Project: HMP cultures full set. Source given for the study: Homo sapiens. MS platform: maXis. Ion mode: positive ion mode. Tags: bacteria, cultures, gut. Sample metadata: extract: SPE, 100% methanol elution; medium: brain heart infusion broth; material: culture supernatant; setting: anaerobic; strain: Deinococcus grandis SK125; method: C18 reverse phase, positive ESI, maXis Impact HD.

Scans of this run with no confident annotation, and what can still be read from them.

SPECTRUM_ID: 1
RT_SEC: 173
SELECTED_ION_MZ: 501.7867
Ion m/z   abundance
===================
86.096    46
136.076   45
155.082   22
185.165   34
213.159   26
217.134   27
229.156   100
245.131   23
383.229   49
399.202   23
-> Small ions: 136.076 C8H10NO+, 86.096 C5H12N+. Possible markers: 136.076 (tyrosine immonium), 86.096 (leucine or isoleucine immonium).

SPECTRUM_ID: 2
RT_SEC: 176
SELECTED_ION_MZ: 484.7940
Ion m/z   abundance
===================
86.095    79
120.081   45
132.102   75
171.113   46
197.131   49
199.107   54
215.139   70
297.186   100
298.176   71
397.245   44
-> Small ions: 86.095 C5H12N+. Possible markers: 86.095 (leucine or isoleucine immonium).

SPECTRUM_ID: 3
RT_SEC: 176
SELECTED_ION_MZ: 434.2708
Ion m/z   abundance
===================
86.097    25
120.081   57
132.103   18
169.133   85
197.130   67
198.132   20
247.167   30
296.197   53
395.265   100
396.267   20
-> Small ions: 132.103 C6H14NO2+, 86.097 C5H12N+. Possible markers: 86.097 (leucine or isoleucine immonium).
